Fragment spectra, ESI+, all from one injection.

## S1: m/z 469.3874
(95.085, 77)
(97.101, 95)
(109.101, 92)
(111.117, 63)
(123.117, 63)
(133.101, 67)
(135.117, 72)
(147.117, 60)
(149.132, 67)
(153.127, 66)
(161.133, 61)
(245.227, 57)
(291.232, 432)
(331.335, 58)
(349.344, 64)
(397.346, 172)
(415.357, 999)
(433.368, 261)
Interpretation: Ion C28H53O5+, likely [M+H]+ of C28H52O5; structure open. RT 7.0 min.
Annotated peaks: 433.368 C28H49O3+ loss of 2 H2O | 415.357 C28H47O2+ loss of 3 H2O | 397.346 C28H45O+ loss of H8O4 | 331.335 C24H43+ | 245.227 C18H29+ | 161.133 C12H17+ | 153.127 C10H17O+ | 149.132 C11H17+ | 147.117 C11H15+ | 135.117 C10H15+ | 133.101 C10H13+ | 123.117 C9H15+ | 111.117 C8H15+ | 109.101 C8H13+ | 97.101 C7H13+ | 95.085 C7H11+

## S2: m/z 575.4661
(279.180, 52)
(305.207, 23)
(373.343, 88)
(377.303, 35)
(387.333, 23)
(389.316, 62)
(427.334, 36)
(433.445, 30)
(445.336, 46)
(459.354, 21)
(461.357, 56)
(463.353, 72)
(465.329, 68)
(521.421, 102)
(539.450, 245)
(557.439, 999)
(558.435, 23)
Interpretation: Ion formula probably C36H63O5+. This scan alone may not settle the call. Some main peaks are unassigned, so the spectrum may be mixed. RT 7.5 min.

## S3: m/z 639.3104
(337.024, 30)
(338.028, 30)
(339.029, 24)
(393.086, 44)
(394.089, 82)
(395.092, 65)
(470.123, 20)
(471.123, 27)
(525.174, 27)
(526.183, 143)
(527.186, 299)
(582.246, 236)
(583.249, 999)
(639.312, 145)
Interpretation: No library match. Tentative formulas, best first: C31H47N2O12+ (score 0.09, explains 65%). Neutral losses: C4H8 to 583.249. RT 8.0 min.

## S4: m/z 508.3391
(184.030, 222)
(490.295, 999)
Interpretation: Ion formula probably C25H51NO7P+. This scan alone may not settle the call. Some main peaks are unassigned, so the spectrum may be mixed. RT 7.2 min.

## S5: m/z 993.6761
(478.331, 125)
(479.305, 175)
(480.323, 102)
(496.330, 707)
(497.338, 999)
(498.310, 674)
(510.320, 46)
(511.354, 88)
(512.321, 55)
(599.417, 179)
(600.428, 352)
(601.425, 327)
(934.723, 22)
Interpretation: Ion formula probably C48H101N2O14P2+. What was isolated is the M+2 isotope of that ion. RT 7.6 min.

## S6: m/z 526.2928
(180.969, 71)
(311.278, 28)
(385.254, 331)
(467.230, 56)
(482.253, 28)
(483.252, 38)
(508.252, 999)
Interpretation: Ion formula probably C27H45NO7P+. This scan alone may not settle the call. RT 6.8 min.

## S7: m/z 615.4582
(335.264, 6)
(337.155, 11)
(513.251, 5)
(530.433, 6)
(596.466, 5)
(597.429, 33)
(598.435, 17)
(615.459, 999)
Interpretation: Ion formula probably C36H64NaO6+. This scan alone may not settle the call. RT 7.3 min.

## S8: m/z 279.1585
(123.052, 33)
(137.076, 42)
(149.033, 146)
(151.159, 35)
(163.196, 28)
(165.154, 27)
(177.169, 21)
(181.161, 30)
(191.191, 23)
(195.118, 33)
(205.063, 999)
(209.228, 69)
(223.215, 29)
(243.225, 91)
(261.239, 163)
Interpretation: The ion is C16H23O4+. This scan alone may not settle the call. Some main peaks are unassigned, so the spectrum may be mixed. RT 7.4 min.

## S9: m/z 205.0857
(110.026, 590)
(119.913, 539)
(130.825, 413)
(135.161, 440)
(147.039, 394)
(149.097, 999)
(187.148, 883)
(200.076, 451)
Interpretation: Ion formula probably C12H13O3+. This scan alone may not settle the call. RT 7.1 min.

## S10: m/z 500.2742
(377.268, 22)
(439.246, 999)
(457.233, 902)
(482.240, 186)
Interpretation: [M+Na]+ of LPE 18:2, C23H44NO7P. This scan alone may not settle the call. RT 7.1 min.
Annotated peaks: 457.233 C21H39NaO7P+ loss of C2H5N

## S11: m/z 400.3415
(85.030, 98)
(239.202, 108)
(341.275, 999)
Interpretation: The ion is C23H46NO4+. Some main peaks are unassigned, so the spectrum may be mixed. RT 7.3 min.

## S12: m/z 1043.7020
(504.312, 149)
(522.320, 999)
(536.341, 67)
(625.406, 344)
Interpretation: Ion formula probably C52H105N2O14P2+. This scan alone may not settle the call. Some main peaks are unassigned, so the spectrum may be mixed. RT 7.9 min.

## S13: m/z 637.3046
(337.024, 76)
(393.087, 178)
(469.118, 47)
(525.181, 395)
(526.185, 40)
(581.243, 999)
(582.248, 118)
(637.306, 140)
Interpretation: Ion formula probably C33H51O8P2+. RT 7.9 min.
Annotated peaks: 637.306 precursor | 581.243 C29H43O8P2+ loss of C4H8 | 525.181 C25H35O8P2+ | 469.118 C21H27O8P2+ | 393.087 C15H23O8P2+ | 337.024 C11H15O8P2+
Structure candidates for C33H50O8P2 [M+H]+, most likely first: 47% CC(C)(C)c1ccc(OP2(=O)OCC3(CO2)COP(=O)(Oc2ccc(C(C)(C)C)cc2C(C)(C)C)OC3)c(C(C)(C)C)c1 | 53% something else

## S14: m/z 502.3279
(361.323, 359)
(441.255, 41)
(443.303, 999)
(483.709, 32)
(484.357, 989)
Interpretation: Ion formula probably C26H49NO6P+. This scan alone may not settle the call. RT 7.0 min.

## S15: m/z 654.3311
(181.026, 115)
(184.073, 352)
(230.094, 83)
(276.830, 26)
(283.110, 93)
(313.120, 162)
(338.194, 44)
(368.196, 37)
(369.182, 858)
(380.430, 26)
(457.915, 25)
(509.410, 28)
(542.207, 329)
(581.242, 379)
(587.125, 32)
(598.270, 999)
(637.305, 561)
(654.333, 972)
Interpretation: Ion formula probably C33H54NO8P2+. This scan alone may not settle the call. RT 8.0 min.
Annotated peaks: 654.333 precursor | 637.305 C33H51O8P2+ loss of NH3 | 598.270 C29H46NO8P2+ loss of C4H8 | 581.242 C29H43O8P2+ loss of C4H11N | 542.207 C25H38NO8P2+ | 369.182 C19H30O5P+ | 313.120 C15H22O5P+ | 283.110 C14H20O4P+ | 230.094 C10H17NO3P+ | 184.073 C5H15NO4P+ | 181.026 C5H10O5P+

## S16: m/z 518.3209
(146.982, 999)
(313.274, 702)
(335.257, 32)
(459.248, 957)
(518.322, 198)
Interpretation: A weak lead: LPC 16:0, C24H50NO7P, [M+Na]+. RT 7.3 min.
Annotated peaks: 518.322 precursor | 459.248 C21H41NaO7P+ loss of C3H9N | 313.274 C19H37O3+ | 146.982 C2H5NaO4P+

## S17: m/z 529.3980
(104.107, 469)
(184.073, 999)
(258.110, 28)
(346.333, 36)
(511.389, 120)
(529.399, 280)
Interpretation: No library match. Tentative formulas, best first: C32H53N2O4+ (score 0.76, explains 89%); C25H58N2O7P+ (score 0.10, explains 86%). Top candidate: [M+H]+ of C32H52N2O4. Assuming C32H53N2O4+: main product ions: 511.389 C32H51N2O3+, 104.107 C5H14NO+. Neutral losses: H2O to 511.389. RT 7.8 min.

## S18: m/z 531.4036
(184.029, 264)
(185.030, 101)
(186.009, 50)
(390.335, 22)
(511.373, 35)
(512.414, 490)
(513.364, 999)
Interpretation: Ion formula probably C33H55O5+. This scan alone may not settle the call. Some main peaks are unassigned, so the spectrum may be mixed. RT 7.8 min.

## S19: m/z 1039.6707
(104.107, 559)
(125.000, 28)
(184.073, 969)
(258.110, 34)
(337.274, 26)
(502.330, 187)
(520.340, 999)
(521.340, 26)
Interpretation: Ion formula probably C52H101N2O14P2+. RT 6.9 min.
Annotated peaks: 184.073 C5H15NO4P+ | 104.107 C5H14NO+

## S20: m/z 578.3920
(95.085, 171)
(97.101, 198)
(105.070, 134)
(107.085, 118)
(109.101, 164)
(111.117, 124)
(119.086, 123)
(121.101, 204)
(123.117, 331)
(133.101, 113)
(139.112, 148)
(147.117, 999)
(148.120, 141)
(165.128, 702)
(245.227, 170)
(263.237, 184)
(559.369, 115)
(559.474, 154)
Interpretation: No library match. Formula: undetermined. Low-mass fragments fit 165.128 C11H17O+, 147.117 C11H15+, 139.112 C9H15O+, 133.101 C10H13+, 123.117 C9H15+, 121.101 C9H13+, 119.086 C9H11+, 111.117 C8H15+, 109.101 C8H13+, 107.085 C8H11+, 105.070 C8H9+, 97.101 C7H13+, 95.085 C7H11+. RT 7.1 min.

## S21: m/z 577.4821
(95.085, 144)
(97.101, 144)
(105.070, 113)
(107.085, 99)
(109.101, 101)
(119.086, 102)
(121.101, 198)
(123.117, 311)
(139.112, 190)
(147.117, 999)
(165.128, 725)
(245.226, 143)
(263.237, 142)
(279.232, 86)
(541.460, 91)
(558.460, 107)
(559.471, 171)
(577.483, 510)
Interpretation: Ion formula probably C36H65O5+. This scan alone may not settle the call. RT 7.4 min.
Annotated peaks: 577.483 precursor | 559.471 C36H63O4+ loss of H2O | 541.460 C36H61O3+ loss of 2 H2O | 279.232 C18H31O2+ | 263.237 C18H31O+ | 245.226 C18H29+ | 165.128 C11H17O+ | 147.117 C11H15+ | 139.112 C9H15O+ | 123.117 C9H15+ | 121.101 C9H13+ | 119.086 C9H11+ | 109.101 C8H13+ | 107.085 C8H11+ | 105.070 C8H9+ | 97.101 C7H13+ | 95.085 C7H11+

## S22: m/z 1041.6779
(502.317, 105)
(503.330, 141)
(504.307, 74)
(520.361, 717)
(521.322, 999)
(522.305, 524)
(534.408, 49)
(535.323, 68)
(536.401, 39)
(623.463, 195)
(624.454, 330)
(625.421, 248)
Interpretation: Ion formula probably C52H101N2O14P2+. What was isolated is the M+2 isotope of that ion. RT 6.9 min.

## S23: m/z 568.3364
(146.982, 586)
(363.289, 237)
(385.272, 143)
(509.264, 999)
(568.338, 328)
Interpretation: Probably LPC 20:3, C28H52NO7P, as [M+Na]+. RT 7.1 min.
Annotated peaks: 568.338 precursor | 509.264 C25H43NaO7P+ loss of C3H9N | 363.289 C23H39O3+ | 146.982 C2H5NaO4P+

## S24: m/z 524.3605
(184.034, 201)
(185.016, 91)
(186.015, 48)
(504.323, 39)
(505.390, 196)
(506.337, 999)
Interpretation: Ion formula probably C26H53NO7P+. What was isolated is the M+2 isotope of that ion. RT 7.9 min.

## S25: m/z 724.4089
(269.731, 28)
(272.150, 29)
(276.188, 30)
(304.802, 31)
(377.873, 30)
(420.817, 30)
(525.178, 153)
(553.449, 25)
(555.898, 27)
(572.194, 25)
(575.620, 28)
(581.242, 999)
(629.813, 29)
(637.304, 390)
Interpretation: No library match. Tentative formulas, best first: C38H64NO8P2+ (score 0.26, explains 65%). RT 8.0 min.

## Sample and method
Species: Homo sapiens
Instrument: LTQ Velos ETD
Material: blood plasma
Method: LC-MS/MS lipidomics positive mode
Clinical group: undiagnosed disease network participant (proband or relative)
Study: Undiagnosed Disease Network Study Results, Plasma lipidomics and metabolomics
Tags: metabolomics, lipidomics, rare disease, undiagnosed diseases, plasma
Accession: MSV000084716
